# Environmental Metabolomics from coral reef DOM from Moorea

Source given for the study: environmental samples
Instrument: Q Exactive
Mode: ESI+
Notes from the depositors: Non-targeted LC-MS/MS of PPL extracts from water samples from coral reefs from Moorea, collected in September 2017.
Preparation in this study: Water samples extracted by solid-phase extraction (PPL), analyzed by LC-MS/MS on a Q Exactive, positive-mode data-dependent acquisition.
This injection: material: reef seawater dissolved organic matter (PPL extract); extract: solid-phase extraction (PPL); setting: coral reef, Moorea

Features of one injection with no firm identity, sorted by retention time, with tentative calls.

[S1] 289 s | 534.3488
minor [0-10%]: [517.322 [C23H49O12+] / 447.346 / 340.163 / 221.139 / 131.070 / 107.071 / 86.097]
moderate [10-30%]: [177.112 [C8H17O4+] / 87.044 [C4H7O2+]]
major [30-100%]: [147.102 [C7H15O3+ (*CCOCCOCCOC)] / 133.086 [C6H13O3+] / 103.075 [C5H11O2+ (*CCOCCOC)] / 89.060 [C4H9O2+]]
Call: [M+NH4]+ of C23H48O12, probably COCCOCCOCCOCCOCCOCCOCCOCCOCCOCCOCCO. Likely class: Organooxygen compounds. Estimated probability 0.77.
Possible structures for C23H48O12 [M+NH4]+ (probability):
  COCCOCCOCCOCCOCCOCCOCCOCCOCCOCCOCCO: 0.77
  none of these: 0.23

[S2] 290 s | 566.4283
minor [0-10%]: [453.344 [C24H45N4O4+] / 452.359 [C24H46N5O3+] / 434.349 [C24H44N5O2+] / 341.244 [C18H33N2O4+] / 340.260 [C18H34N3O3+] / 339.275 [C18H35N4O2+] / 321.265 / 227.176 [C12H23N2O2+] / 226.192 [C12H24N3O+] / 210.149 / 208.181 [C12H22N3+] / 115.075 / 113.107 [C6H13N2+] / 96.081 [C6H10N+]]
moderate [10-30%]: [435.333 [C24H43N4O3+] / 322.249 [C18H32N3O2+] / 228.160 [C12H22NO3+]]
major [30-100%]: [566.428 [precursor] / 548.417 [C30H54N5O4+] / 209.165 [C12H21N2O+] / 114.091 [C6H12NO+]]
Call: [M+H]+ of C30H55N5O5; best candidate, uncertain: O=C1CCCCCNC(=O)CCCCCNC(=O)CCCCCNC(=O)CCCCCNC(=O)CCCCCN1. Estimated probability 0.58.
Possible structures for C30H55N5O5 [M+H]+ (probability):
  O=C1CCCCCNC(=O)CCCCCNC(=O)CCCCCNC(=O)CCCCCNC(=O)CCCCCN1: 0.58
  none of these: 0.42

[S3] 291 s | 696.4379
minor [0-10%]: [679.418 / 447.345 / 175.096 / 131.070 [C6H11O3+] / 86.060]
moderate [10-30%]: [177.113 [C8H17O4+ (*CCOCCOCCOCCO)] / 87.044 [C4H7O2+]]
major [30-100%]: [133.086 [C6H13O3+ (*CCOCCOCCO)] / 89.060 [C4H9O2+ (*CCOCCO)]]
Call: [M+NH4]+ of C30H62O16, probably HO-PEG15-OH, OCCOCCOCCOCCOCCOCCOCCOCCOCCOCCOCCOCCOCCOCCOCCO. Likely class: Organooxygen compounds. Estimated probability 0.89.
Possible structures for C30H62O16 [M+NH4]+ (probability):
  HO-PEG15-OH, OCCOCCOCCOCCOCCOCCOCCOCCOCCOCCOCCOCCOCCOCCOCCO: 0.89
  none of these: 0.11

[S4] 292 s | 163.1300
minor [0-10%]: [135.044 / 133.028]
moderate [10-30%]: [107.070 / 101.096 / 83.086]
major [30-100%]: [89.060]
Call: Small ions: 89.060 C4H9O2+.

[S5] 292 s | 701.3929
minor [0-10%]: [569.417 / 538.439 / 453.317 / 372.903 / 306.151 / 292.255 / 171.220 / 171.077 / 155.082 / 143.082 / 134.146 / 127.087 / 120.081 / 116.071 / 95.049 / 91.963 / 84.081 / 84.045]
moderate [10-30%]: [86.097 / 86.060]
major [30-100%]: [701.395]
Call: Small ions: 143.082 C6H11N2O2+, 127.087 C6H11N2O+, 120.081 C8H10N+, 116.071 C5H10NO2+, 86.097 C5H12N+, 86.060 C4H8NO+, 84.081 C5H10N+, 84.045 C4H6NO+.

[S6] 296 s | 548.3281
minor [0-10%]: [531.302 / 177.112 [C8H17O4+ (*CCOCCOCCOCCO)] / 87.044 [C4H7O2+]]
moderate [10-30%]: [161.081 [C7H13O4+] / 133.086 [C6H13O3+ (*CCOCCOCCO)]]
major [30-100%]: [117.055 [C5H9O3+] / 89.060 [C4H9O2+ (*CCOCCO)]]
Call: [M+NH4]+ of C23H46O13, probably COC(=O)COCCOCCOCCOCCOCCOCCOCCOCCOCCOCCO. Likely class: Carboxylic acids and derivatives. Estimated probability 0.73.
Possible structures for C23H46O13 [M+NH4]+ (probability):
  COC(=O)COCCOCCOCCOCCOCCOCCOCCOCCOCCOCCO: 0.73
  O=C(O)CCOCCOCCOCCOCCOCCOCCOCCOCCOCCOCCO: 0.04
  none of these: 0.23

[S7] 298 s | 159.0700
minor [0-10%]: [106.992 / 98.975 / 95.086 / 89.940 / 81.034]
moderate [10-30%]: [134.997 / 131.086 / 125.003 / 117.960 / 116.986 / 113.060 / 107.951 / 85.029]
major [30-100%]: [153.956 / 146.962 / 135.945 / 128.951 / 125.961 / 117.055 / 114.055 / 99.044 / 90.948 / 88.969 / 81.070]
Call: Likely inorganic or metal-containing ion. A better scan would help confirm this. Estimated probability 0.78.

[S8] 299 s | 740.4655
minor [0-10%]: [221.139 / 175.097 / 171.077 / 155.082 / 143.082 / 131.071 [C6H11O3+] / 127.087 / 120.081 / 117.091 / 115.087 / 86.097 / 86.060 / 84.045]
moderate [10-30%]: [177.113 [C8H17O4+ (*CCOCCOCCOCCO)] / 87.044 [C4H7O2+]]
major [30-100%]: [133.086 [C6H13O3+ (*CCOCCOCCO)] / 89.060 [C4H9O2+ (*CCOCCO)]]
Call: [M+NH4]+ of C32H66O17, probably HO-PEG16-OH, OCCOCCOCCOCCOCCOCCOCCOCCOCCOCCOCCOCCOCCOCCOCCOCCO. Likely class: Organooxygen compounds. Estimated probability 0.81.
Possible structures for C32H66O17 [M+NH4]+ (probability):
  HO-PEG16-OH, OCCOCCOCCOCCOCCOCCOCCOCCOCCOCCOCCOCCOCCOCCOCCOCCO: 0.81
  none of these: 0.19

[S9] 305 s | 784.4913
minor [0-10%]: [447.348 / 221.140 / 175.097 / 171.077 / 155.082 / 143.082 / 131.071 [C6H11O3+] / 127.086 / 120.081 / 117.091 / 107.070 / 86.097 / 86.060 / 84.081 / 84.045]
moderate [10-30%]: [177.113 [C8H17O4+ (*CCOCCOCCOCCO)] / 87.044 [C4H7O2+]]
major [30-100%]: [133.086 [C6H13O3+ (*CCOCCOCCO)] / 89.060 [C4H9O2+ (*CCOCCO)]]
Call: [M+NH4]+ of C34H70O18, probably HO-PEG17-OH, OCCOCCOCCOCCOCCOCCOCCOCCOCCOCCOCCOCCOCCOCCOCCOCCOCCO. Likely class: Organooxygen compounds. Estimated probability 0.87.
Possible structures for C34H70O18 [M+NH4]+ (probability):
  HO-PEG17-OH, OCCOCCOCCOCCOCCOCCOCCOCCOCCOCCOCCOCCOCCOCCOCCOCCOCCO: 0.87
  none of these: 0.13

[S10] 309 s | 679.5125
minor [0-10%]: [661.395 / 566.432 [C35H56N3O3+] / 453.342 / 452.362 / 434.352 / 341.244 / 340.262 / 339.276 [C18H35N4O2+] / 321.267 / 276.874 / 227.176 [C12H23N2O2+] / 226.192 [C12H24N3O+] / 210.150 / 208.182 / 171.077 [C7H11N2O3+] / 155.083 / 139.964 / 127.087 / 120.081 [C8H10N+] / 116.071 / 113.108 [C6H13N2+] / 86.097 [C5H12N+] / 86.060 [C4H8NO+] / 84.081 / 84.045]
moderate [10-30%]: [548.418 [C30H54N5O4+] / 435.334 [C24H43N4O3+] / 322.249 [C18H32N3O2+] / 228.160 [C12H22NO3+] / 96.081 [C6H10N+]]
major [30-100%]: [679.513 [precursor] / 661.503 [C36H65N6O5+] / 209.165 [C12H21N2O+] / 114.091 [C6H12NO+]]
Call: Tentative composition C36H67N6O6+. Estimated probability 0.81.

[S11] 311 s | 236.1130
minor [0-10%]: [218.119 / 117.055]
moderate [10-30%]: [204.066]
major [30-100%]: [159.066 [C7H11O4+]]
Call: [M+NH4]+ of C9H14O6, probably triacetin, CC(=O)OCC(COC(C)=O)OC(C)=O. Estimated probability 0.80.
Possible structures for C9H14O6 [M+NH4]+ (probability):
  triacetin, CC(=O)OCC(COC(C)=O)OC(C)=O: 0.80
  1,1-diacetyloxypropan-2-yl acetate, CC(=O)OC(C)C(OC(C)=O)OC(C)=O: 0.04
  none of these: 0.16

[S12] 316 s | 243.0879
minor [0-10%]: [225.148 / 225.112 / 218.093 / 211.097 / 207.138 / 200.082 [C11H10N3O+] / 198.067 [C11H8N3O+] / 197.117 / 193.087 / 183.116 / 183.102 / 179.106 / 169.086 / 165.091 / 165.056 / 155.107 / 151.075 / 147.080 [C10H11O+] / 139.075 / 137.096 / 133.102 / 123.080 / 121.101 / 119.086 [C9H11+] / 109.102 / 109.065 / 107.086 / 105.070 [C8H9+] / 97.065 / 95.086 / 93.070 / 81.070 / 79.054 [C6H7+]]
moderate [10-30%]: [216.077 [C11H10N3O2+] / 172.087 [C10H10N3+]]
major [30-100%]: [243.088 [precursor]]
Call: [M+H]+ of C12H10N4O2; probably lumichrome, Cc1cc2nc3[nH]c(=O)[nH]c(=O)c3nc2cc1C or a near isomer. Estimated probability 0.87.

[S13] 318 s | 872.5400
minor [0-10%]: [268.129 / 228.098 / 226.118 / 211.108 / 187.072 / 183.150 / 175.097 / 143.118 / 136.076 / 131.071 [C6H11O3+] / 116.071 / 115.087 / 103.054 / 101.071 / 84.081 / 84.045]
moderate [10-30%]: [177.113 [C8H17O4+] / 171.077 / 155.082 / 143.082 / 127.087 / 120.081 / 87.044 [C4H7O2+] / 86.097 / 86.060]
major [30-100%]: [133.086 [C6H13O3+] / 89.060 [C4H9O2+]]
Call: Tentative composition C38H82NO20+. Likely class: Organooxygen compounds. A better scan would help confirm this. Estimated probability 0.85.

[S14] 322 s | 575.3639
minor [0-10%]: [575.361 [precursor] / 447.346 / 283.175 / 239.149 [C10H23O6+] / 143.107 [C8H15O2+] / 131.071 [C6H11O3+] / 107.071 / 81.070 [C6H9+]]
moderate [10-30%]: [177.113 [C8H17O4+] / 99.081 [C6H11O+] / 87.044 [C4H7O2+]]
major [30-100%]: [133.086 [C6H13O3+] / 89.060 [C4H9O2+]]
Call: C26H55O13+; most likely C26H54O13 as [M+H]+. No structure assigned. Likely class: Organooxygen compounds. Estimated probability 0.81.
Possible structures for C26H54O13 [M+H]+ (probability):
  CCC(CO)(COCCOCCOCCOCCOCCO)COCCOCCOCCOCCOCCO (in silico): 0.11
  none of these: 0.89

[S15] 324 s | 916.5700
minor [0-10%]: [252.136 / 226.119 / 215.139 / 211.109 / 197.129 / 183.076 / 170.118 [C9H16NO2+] / 169.097 / 141.065 / 139.087 / 136.076 / 131.082 / 131.071 [C6H11O3+] / 129.102 / 114.055 / 113.071 / 110.071 / 103.054 [C8H7+] / 101.071 / 96.081]
moderate [10-30%]: [268.129 / 177.113 [C8H17O4+] / 155.081 / 143.082 / 116.071 / 115.087 / 87.044 [C4H7O2+] / 84.081 / 84.045]
major [30-100%]: [171.077 / 133.086 [C6H13O3+] / 127.087 / 120.081 / 89.060 [C4H9O2+] / 86.097 / 86.060]
Call: Tentative composition C40H86NO21+. Likely class: Organooxygen compounds. A better scan would help confirm this. Estimated probability 0.89.

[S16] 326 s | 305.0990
minor [0-10%]: [287.164 / 287.129 / 287.093 / 273.122 / 259.170 / 259.134 / 259.096 / 247.058 [C11H12NaO5+] / 245.118 / 242.106 / 241.122 / 231.138 / 227.143 / 227.107 / 213.128 / 213.091 [C14H13O2+] / 201.128 / 199.149 / 199.112 / 189.091 [C12H13O2+] / 185.134 / 185.095 / 185.081 [C9H13O4+] / 175.112 [C12H15O+] / 173.097 [C12H13O+] / 171.117 / 169.102 [C13H13+] / 159.118 [C12H15+] / 157.102 [C12H13+] / 145.101 [C11H13+] / 133.102 [C10H13+] / 119.086 [C9H11+] / 109.065 [C7H9O+] / 107.086 [C8H11+]]
moderate [10-30%]: [129.018 [C5H5O4+]]
major [30-100%]: [305.100 [precursor]]
Call: Tentative composition C14H18NaO6+. A better scan would help confirm this. Estimated probability 0.71.
